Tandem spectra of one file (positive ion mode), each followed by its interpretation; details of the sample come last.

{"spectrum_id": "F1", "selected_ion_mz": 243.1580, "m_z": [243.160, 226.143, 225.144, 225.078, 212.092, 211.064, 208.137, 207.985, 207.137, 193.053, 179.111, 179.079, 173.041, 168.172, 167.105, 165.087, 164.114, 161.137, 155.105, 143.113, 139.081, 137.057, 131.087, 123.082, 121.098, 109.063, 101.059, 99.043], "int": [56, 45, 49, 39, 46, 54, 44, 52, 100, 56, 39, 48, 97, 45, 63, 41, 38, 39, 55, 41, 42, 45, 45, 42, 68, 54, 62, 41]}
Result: Tentative composition C13H23O4+. This scan alone may not settle the call. Much of the strong signal is not assigned to this ion. Elutes at 2.5 min.

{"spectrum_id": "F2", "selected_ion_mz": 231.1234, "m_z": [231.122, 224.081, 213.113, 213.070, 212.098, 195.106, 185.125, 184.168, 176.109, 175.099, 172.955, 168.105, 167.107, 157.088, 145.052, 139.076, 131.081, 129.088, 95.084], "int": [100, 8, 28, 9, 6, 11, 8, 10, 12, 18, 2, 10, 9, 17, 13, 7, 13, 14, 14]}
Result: Tentative composition C11H19O5+. This scan alone may not settle the call. Elutes at 2.6 min.

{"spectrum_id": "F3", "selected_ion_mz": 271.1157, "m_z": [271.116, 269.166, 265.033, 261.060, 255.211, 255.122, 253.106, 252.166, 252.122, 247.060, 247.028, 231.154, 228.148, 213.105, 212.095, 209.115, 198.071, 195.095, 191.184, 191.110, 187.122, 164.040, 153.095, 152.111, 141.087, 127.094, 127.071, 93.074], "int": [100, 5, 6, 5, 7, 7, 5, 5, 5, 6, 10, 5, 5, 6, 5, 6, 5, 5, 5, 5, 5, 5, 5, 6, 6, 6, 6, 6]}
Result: Ion formula C11H20NaO6+; adduct and structure open. This ion alone may not settle the call. Elutes at 2.6 min.

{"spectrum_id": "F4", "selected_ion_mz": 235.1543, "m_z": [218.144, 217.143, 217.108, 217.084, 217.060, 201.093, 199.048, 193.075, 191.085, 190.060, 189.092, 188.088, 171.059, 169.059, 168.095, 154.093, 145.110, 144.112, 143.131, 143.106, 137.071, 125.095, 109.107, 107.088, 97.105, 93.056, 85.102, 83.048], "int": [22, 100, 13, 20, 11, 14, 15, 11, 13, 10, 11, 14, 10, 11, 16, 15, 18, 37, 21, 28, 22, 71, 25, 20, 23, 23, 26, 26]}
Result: Ion formula C11H23O5+; adduct and structure open. This scan alone may not settle the call. Elutes at 2.7 min.

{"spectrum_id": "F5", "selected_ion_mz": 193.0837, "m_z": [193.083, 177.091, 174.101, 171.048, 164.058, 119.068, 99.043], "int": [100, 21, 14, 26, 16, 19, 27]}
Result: Tentative composition C9H14NaO3+. This scan alone may not settle the call. Elutes at 2.5 min.

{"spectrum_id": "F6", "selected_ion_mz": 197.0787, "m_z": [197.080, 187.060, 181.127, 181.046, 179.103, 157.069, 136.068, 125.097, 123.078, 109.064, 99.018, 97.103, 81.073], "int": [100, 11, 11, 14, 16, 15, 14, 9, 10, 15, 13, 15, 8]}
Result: Ion formula C8H14NaO4+; adduct and structure open. This ion alone may not settle the call. Elutes at 2.7 min.

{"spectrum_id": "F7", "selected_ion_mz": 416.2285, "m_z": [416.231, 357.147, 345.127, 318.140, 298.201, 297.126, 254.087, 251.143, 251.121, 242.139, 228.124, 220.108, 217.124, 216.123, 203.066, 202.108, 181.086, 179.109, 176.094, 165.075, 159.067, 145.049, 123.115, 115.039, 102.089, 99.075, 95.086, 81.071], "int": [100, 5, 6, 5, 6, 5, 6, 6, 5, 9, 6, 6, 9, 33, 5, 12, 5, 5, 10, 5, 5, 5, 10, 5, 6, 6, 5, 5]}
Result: Likely formula C20H33NO8 ([M+H]+, ion C20H34NO8+). This scan alone may not settle the call. Confidence 0.91. Elutes at 2.6 min.
Peaks:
81.071: C6H9+
95.086: C7H11+
115.039: C5H7O3+
123.115: C9H15+
145.049: C6H9O4+
165.075: C6H13O5+
176.094: C7H14NO4+
179.109: C11H15O2+
181.086: C10H13O3+
202.108: C9H16NO4+
216.123: C10H18NO4+
228.124: C11H18NO4+
242.139: C12H20NO4+
251.143: C18H19O+
254.087: C8H16NO8+
298.201: C16H28NO4+
416.231: precursor
Possible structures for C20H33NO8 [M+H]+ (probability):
COC(=O)CCC(=O)OCCN1C(C)(C)CC(OC(=O)CCC(=O)O)CC1(C)C (in silico) 0.16
something else 0.84

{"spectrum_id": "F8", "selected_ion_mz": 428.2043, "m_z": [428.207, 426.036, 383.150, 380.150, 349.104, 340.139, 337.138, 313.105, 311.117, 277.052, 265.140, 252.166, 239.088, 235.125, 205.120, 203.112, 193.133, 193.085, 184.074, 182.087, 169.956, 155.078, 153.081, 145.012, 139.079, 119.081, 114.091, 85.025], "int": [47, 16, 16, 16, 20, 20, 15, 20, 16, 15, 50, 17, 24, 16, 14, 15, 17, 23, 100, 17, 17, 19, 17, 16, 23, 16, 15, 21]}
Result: A weak lead: LPC 9:1;O2, C17H34NO9P, [M+H]+. This scan alone may not settle the call. Confidence 0.68. Elutes at 2.5 min.
Peaks:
114.091: C6H12NO+
145.012: C5H5O5+
193.085: C11H13O3+
205.120: C13H17O2+
313.105: C11H22O8P+
380.150: C15H27NO8P+ (C2H8O lost)
383.150: C15H28O9P+ (C2H7N lost)
428.207: precursor

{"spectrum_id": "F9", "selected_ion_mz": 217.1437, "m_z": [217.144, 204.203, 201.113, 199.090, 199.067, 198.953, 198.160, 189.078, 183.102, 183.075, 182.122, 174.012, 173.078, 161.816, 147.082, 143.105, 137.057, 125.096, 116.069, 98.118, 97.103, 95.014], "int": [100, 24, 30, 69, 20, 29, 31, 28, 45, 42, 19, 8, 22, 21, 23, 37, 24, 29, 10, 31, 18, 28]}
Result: Ion formula C11H21O4+; adduct and structure open. This ion alone may not settle the call. Much of the strong signal is not assigned to this ion. Elutes at 2.7 min.

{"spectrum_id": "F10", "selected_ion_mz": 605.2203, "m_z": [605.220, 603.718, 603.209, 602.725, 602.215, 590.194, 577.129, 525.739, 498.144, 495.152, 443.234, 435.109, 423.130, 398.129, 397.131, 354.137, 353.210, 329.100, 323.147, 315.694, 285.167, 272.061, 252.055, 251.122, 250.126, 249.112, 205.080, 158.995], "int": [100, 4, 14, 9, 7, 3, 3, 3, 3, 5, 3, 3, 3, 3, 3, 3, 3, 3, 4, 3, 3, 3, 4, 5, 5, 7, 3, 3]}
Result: Tentative composition C28H38NaO13+. This scan alone may not settle the call. Elutes at 2.7 min.

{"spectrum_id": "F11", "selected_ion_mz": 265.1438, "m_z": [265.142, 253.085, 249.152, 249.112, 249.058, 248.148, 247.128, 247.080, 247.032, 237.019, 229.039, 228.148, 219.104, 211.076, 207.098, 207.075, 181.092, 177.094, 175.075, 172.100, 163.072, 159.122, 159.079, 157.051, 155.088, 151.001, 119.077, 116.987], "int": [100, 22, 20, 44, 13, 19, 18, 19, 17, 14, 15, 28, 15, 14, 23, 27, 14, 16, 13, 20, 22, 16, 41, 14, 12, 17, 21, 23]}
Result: Tentative composition C15H21O4+. Much of the strong signal is not assigned to this ion. Elutes at 2.6 min.

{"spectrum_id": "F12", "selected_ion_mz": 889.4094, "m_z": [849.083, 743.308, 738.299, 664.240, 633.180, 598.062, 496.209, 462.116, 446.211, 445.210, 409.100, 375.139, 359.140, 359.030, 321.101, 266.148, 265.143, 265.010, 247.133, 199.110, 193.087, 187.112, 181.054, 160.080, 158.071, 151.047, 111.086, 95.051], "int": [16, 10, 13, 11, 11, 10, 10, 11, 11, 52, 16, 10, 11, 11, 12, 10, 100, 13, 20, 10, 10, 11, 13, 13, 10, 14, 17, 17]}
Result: Tentative composition C42H65O20+. This ion alone may not settle the call. Confidence 0.86. Elutes at 2.5 min.
Peaks:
187.112: C13H15O+
193.087: C11H13O3+
199.110: C14H15O+
247.133: C15H19O3+
265.143: C15H21O4+
359.140: C27H19O+
375.139: C27H19O2+
445.210: C21H33O10+
633.180: C23H37O20+
743.308: C35H51O17+

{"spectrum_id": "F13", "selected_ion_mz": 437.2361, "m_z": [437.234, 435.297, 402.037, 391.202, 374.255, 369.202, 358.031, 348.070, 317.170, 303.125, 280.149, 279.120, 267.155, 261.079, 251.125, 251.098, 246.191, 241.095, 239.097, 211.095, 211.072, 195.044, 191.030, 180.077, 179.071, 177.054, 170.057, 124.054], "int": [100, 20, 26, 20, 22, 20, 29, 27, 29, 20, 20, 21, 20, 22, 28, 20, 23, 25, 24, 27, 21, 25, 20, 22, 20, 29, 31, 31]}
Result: Tentative composition C18H38NaO10+. This ion alone may not settle the call. Elutes at 2.6 min.

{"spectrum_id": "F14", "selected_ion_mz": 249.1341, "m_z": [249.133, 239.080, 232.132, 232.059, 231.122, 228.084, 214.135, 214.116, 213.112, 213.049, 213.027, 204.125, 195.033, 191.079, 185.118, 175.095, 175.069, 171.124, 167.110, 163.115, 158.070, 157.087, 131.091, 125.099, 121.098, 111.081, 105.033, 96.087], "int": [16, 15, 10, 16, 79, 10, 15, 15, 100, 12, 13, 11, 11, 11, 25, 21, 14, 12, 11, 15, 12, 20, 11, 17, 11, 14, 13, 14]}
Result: A weak lead: MG 8:1;O2, C11H20O6, [M+H]+. This scan alone may not settle the call. Confidence 0.50. Elutes at 2.6 min.
Peaks:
105.033: C7H5O+
111.081: C7H11O+
157.087: C8H13O3+ (C3H8O3 lost)
175.095: C8H15O4+ (C3H6O2 lost)
185.118: C10H17O3+ (CH2O2 + H2O lost)
213.112: C11H17O4+ (2 H2O lost)
231.122: C11H19O5+ (H2O lost)
249.133: precursor

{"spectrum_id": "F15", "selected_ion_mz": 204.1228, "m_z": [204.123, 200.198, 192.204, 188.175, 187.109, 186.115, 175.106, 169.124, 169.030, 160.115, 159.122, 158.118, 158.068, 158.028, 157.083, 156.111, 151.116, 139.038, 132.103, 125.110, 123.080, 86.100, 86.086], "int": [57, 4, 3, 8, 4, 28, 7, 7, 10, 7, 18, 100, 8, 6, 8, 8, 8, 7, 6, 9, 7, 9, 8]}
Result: Ion formula C9H18NO4+; adduct and structure open. Likely class: Carboxylic acids and derivatives. This scan alone may not settle the call. Confidence 0.98. Elutes at 2.6 min.
Peaks:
123.080: C8H11O+ (CH7NO3 lost)
132.103: C6H14NO2+ (C3H4O2 lost)
158.118: C8H16NO2+ (CH2O2 lost)
204.123: precursor

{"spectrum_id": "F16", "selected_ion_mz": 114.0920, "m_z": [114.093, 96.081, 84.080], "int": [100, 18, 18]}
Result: Likely formula C6H11NO ([M+H]+, ion C6H12NO+). This scan alone may not settle the call. Confidence 0.74. Elutes at 2.5 min.
Peaks:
84.080: C5H10N+ (CH2O lost)
96.081: C6H10N+ (H2O lost)
114.093: precursor

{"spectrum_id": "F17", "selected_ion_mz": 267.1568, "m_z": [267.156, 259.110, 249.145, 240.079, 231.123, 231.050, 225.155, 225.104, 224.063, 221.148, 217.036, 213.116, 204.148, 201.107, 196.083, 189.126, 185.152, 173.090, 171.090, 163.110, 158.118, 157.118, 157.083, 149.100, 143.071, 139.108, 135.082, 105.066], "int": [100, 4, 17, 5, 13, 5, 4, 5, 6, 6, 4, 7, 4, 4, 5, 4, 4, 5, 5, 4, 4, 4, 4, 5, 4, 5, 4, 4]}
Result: Tentative composition C15H23O4+. This scan alone may not settle the call. Elutes at 2.6 min.

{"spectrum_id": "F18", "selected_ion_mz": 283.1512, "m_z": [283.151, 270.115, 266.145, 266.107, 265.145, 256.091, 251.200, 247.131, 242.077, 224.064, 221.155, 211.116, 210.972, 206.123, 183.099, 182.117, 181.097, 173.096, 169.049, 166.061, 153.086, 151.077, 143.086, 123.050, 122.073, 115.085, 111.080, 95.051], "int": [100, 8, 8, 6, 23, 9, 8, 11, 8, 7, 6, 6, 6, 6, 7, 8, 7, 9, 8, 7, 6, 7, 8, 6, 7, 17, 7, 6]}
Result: Tentative composition C15H23O5+. This scan alone may not settle the call. Elutes at 2.6 min.

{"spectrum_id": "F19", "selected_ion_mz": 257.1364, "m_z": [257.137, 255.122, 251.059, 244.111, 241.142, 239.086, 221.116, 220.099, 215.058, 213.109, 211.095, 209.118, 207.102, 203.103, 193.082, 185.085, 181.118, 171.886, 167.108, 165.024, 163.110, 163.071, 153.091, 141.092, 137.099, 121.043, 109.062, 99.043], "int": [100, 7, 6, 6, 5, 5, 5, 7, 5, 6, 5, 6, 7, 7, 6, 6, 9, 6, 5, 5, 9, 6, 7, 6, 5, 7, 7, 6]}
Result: Tentative composition C11H22NaO5+. This ion alone may not settle the call. Elutes at 2.7 min.

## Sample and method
Organism or sample type: Homo sapiens
Instrument: maXis
Study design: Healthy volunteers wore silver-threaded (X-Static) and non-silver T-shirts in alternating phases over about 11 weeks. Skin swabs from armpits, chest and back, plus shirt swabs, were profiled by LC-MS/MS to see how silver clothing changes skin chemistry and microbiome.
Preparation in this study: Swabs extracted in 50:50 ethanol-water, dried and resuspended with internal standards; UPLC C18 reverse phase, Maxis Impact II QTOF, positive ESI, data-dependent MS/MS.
Sample: clinical group: healthy; method: reverse phase C18, positive ESI, Maxis Impact II; time: Week 8; material: skin swab, chest
Dataset: Lululemon clothes study
Tags: clothes, beauty
MassIVE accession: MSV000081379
